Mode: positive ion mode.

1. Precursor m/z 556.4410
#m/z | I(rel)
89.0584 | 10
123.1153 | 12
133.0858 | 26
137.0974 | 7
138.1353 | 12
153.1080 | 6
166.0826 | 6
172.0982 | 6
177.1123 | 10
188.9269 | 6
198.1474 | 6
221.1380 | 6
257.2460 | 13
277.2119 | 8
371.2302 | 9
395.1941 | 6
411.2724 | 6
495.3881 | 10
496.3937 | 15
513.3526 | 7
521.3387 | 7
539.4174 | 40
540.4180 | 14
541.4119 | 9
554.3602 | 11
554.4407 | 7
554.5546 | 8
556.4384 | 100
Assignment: Likely formula C28H58O9 ([M+NH4]+, ion C28H62NO9+). tR 6.9 min.

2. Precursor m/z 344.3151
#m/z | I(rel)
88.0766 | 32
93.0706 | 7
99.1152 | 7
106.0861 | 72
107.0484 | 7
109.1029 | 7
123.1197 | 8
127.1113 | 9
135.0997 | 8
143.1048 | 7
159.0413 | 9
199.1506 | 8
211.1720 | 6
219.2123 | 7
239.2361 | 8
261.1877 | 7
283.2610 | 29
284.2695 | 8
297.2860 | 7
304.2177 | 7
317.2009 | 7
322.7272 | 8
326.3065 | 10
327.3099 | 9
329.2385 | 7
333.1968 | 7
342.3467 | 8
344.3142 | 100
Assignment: Likely formula C20H41NO3 ([M+H]+, ion C20H42NO3+). Confidence 0.77. tR 6.9 min.
Assigned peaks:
88.0766 C4H10NO+
93.0706 C7H9+
106.0861 C4H12NO2+
107.0484 C7H7O+
127.1113 C8H15O+
239.2361 C16H31O+
326.3065 C20H40NO2+
344.3142 precursor
Chance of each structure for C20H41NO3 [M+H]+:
N,N-bis(2-hydroxyethyl)hexadecanamide, CCCCCCCCCCCCCCCC(=O)N(CCO)CCO (38%)
none of these (62%)

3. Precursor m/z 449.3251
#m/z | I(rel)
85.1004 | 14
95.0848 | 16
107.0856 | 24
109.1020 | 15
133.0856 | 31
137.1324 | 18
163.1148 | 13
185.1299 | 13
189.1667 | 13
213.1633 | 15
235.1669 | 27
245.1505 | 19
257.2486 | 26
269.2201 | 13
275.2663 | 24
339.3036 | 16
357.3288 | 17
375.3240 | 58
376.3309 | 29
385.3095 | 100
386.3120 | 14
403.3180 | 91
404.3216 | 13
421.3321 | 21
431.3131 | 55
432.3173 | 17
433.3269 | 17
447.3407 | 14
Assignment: Best ion formula, uncertain: C27H45O5+. Confidence 0.85. tR 6.9 min.
Assigned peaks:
85.1004 C6H13+
95.0848 C7H11+
107.0856 C8H11+
109.1020 C8H13+
137.1324 C10H17+
213.1633 C16H21+
257.2486 C16H33O2+
339.3036 C25H39+
375.3240 C25H43O2+
376.3309 C25H44O2+•
385.3095 C26H41O2+
403.3180 C26H43O3+
421.3321 C26H45O4+
431.3131 C27H43O4+

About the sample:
Sample origin: Homo sapiens
Acquired on: maXis
Sample metadata: material: skin of right hand
Data set: Amazon urbanization skin and environmental samples
Tags: Amazon, skin, environment, urbanization
Repository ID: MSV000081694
